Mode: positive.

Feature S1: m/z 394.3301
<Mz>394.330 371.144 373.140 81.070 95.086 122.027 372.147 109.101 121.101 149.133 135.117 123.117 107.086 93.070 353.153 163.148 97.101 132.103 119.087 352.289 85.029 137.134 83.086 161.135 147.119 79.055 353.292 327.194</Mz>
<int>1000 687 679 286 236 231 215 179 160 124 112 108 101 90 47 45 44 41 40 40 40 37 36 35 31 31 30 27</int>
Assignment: Best ion formula, uncertain: C24H44NO3+. Observed at 6.1 min.

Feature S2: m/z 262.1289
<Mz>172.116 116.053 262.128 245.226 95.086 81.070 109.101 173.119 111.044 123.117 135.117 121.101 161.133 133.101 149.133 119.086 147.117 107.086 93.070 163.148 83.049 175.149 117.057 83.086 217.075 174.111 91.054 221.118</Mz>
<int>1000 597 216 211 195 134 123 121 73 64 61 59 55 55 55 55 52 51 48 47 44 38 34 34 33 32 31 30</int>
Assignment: Best ion formula, uncertain: C11H20NO6+. This spectrum alone may not be enough to confirm it. Much of the strong signal is not assigned to this ion. Observed at 6.1 min.

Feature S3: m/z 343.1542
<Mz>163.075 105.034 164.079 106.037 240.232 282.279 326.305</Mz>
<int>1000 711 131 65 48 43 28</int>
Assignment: Tentatively Di(propylene glycol) dibenzoate, CC(COCC(C)OC(=O)c1ccccc1)OC(=O)c1ccccc1 (C20H22O5, [M+H]+). Confidence 0.61. Observed at 6.2 min.
Annotated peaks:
163.075 C10H11O2+
105.034 C7H5O+
Chance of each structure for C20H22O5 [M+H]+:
61% Di(propylene glycol) dibenzoate, CC(COCC(C)OC(=O)c1ccccc1)OC(=O)c1ccccc1
11% 2-(2-benzoyloxypropoxy)propyl benzoate, CC(COC(=O)c1ccccc1)OCC(C)OC(=O)c1ccccc1
10% 3-(3-benzoyloxypropoxy)propyl benzoate, O=C(OCCCOCCCOC(=O)c1ccccc1)c1ccccc1
9% 2-(1-benzoyloxypropan-2-yloxy)propyl benzoate, CC(COC(=O)c1ccccc1)OC(C)COC(=O)c1ccccc1
9% not listed

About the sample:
Listed for the study as a whole: Homo sapiens, Propionibacterium acnes
Mass spectrometer: Q Exactive
Preparation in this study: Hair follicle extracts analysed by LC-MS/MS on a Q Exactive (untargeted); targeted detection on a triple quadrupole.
Dataset: hair follicles propimycin detection
Tags: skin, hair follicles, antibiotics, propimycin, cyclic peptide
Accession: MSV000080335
